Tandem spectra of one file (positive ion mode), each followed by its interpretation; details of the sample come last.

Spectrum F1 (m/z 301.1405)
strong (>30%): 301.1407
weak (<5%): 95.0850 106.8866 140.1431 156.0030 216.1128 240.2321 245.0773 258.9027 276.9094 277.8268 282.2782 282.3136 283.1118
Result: Ion formula probably C16H22NaO4+. Eluted at 2089 s.

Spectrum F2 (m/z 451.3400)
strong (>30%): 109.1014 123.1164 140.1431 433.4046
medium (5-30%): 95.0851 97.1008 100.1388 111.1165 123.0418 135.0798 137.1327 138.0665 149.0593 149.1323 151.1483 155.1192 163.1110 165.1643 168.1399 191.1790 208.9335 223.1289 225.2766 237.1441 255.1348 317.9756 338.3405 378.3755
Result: Fragments with one fitting formula: 165.1643 C12H21+, 151.1483 C11H19+, 149.1323 C11H17+, 140.1431 C9H18N+, 137.1327 C10H17+, 123.1164 C9H15+, 111.1165 C8H15+, 109.1014 C8H13+, 97.1008 C7H13+, 95.0851 C7H11+. Eluted at 2061 s.

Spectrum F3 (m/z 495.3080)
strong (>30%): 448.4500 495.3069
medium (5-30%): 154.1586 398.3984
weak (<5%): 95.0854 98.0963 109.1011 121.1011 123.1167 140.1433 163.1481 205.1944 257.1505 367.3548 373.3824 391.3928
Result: Fragments with one fitting formula: 154.1586 C10H20N+, 121.1011 C9H13+. Eluted at 2146 s.

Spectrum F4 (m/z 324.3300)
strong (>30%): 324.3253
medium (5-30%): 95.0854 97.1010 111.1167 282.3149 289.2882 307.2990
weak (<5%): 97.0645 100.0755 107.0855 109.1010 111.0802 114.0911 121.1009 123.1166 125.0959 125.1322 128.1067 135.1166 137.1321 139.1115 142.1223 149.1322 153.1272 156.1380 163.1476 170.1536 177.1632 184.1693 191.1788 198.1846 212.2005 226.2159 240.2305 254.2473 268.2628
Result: Fragments with one fitting formula: 123.1166 C9H15+, 121.1009 C9H13+, 114.0911 C6H12NO+, 111.1167 C8H15+, 111.0802 C7H11O+, 109.1010 C8H13+, 107.0855 C8H11+, 100.0755 C5H10NO+, 97.1010 C7H13+, 97.0645 C6H9O+, 95.0854 C7H11+. Eluted at 2139 s.

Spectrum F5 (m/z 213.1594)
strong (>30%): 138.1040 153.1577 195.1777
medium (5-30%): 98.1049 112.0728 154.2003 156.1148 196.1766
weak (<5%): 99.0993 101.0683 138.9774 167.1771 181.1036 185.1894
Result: Ion formula probably C11H21N2O2+. Some main peaks are unassigned, so the spectrum may be mixed. Eluted at 2157 s.

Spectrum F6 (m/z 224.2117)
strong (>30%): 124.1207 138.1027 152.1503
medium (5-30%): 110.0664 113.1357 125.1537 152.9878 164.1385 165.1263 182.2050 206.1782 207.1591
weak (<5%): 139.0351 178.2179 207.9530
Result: Ion formula C13H26N3+; adduct and structure open. This scan alone may not settle the call. Some main peaks are unassigned, so the spectrum may be mixed. Eluted at 2100 s.

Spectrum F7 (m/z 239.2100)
strong (>30%): 182.1539 [C11H20NO+] 239.2117 [C14H27N2O+ precursor]
medium (5-30%): 124.1120 [C8H14N+] 138.1277 [C9H16N+] 139.1116 [C9H15O+] 164.1433 [C11H18N+] 196.1694 [C12H22NO+] 221.2012 [C14H25N2+] 222.1850 [C14H24NO+]
weak (<5%): 98.0964 [C6H12N+] 116.9681 125.0961 [C8H13O+] 126.1277 [C8H16N+] 127.1309 139.1231 140.1263 156.1382 165.1273 178.1589 [C12H20N+] 197.0410
Result: Likely formula C14H26N2O ([M+H]+, ion C14H27N2O+). Estimated probability 0.72. Eluted at 2105 s.

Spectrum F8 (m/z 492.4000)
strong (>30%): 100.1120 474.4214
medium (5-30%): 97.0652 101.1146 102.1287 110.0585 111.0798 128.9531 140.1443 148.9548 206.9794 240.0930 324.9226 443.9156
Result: Fragments with one fitting formula: 100.1120 C6H14N+, 97.0652 C6H9O+. Eluted at 2059 s.

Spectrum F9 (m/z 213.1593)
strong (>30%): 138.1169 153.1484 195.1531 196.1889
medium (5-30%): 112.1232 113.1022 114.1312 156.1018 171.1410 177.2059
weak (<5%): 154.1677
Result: Ion formula probably C11H21N2O2+. Some main peaks are unassigned, so the spectrum may be mixed. Eluted at 2093 s.

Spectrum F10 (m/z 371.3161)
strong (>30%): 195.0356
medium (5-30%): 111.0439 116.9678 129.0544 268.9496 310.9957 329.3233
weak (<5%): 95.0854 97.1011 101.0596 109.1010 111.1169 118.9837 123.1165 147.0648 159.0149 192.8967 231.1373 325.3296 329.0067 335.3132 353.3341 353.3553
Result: Fragments with one fitting formula: 129.0544 C6H9O3+, 111.0439 C6H7O2+. Eluted at 2114 s.

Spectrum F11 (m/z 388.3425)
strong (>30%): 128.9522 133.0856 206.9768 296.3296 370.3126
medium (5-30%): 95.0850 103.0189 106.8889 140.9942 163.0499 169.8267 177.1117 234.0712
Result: Ion formula probably C22H46NO4+. Eluted at 2130 s.

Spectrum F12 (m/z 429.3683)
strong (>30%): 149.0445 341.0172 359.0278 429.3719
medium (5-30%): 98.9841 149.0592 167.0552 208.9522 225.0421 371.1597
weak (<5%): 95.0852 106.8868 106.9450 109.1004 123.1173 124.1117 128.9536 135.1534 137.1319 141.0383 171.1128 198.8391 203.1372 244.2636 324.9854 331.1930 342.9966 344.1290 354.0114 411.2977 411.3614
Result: Likely siloxane background ion. Estimated probability 0.95. Eluted at 2120 s.

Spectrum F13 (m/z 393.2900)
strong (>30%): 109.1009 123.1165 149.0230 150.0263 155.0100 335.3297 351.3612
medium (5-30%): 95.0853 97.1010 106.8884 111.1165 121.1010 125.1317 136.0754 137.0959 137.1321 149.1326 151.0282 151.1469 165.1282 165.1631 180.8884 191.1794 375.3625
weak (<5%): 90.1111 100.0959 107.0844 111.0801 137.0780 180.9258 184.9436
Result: Fragments with one fitting formula: 165.1631 C12H21+, 149.1326 C11H17+, 137.1321 C10H17+, 137.0959 C9H13O+, 136.0754 C8H10NO+, 125.1317 C9H17+, 123.1165 C9H15+, 121.1010 C9H13+, 111.1165 C8H15+, 109.1009 C8H13+, 97.1010 C7H13+, 95.0853 C7H11+. Eluted at 2049 s.

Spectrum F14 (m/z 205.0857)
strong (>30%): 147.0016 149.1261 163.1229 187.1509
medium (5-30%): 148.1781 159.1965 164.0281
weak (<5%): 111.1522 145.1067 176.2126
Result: Ion formula probably C12H13O3+. Some main peaks are unassigned, so the spectrum may be mixed. Eluted at 2120 s.

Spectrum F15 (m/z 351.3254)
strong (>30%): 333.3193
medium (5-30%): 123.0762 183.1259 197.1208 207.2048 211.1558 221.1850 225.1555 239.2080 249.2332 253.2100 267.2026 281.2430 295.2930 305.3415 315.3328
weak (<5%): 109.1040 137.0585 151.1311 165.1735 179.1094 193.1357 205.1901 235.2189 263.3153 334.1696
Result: Ion formula C23H43O2+; adduct and structure open. This scan alone may not settle the call. Eluted at 2125 s.

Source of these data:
Species: Homo sapiens
Mass spectrometer: LTQ Orbitrap Velos
Study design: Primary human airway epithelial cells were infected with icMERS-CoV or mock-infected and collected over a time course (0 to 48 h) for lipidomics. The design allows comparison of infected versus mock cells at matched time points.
Time: 0 h
Material: primary human airway epithelial cells
Extract: MPLEx chloroform/methanol, organic phase
Method: lipidomics, positive mode, LTQ Orbitrap Velos, HSS T3 column
Treatment: icMERS-CoV infection
Project: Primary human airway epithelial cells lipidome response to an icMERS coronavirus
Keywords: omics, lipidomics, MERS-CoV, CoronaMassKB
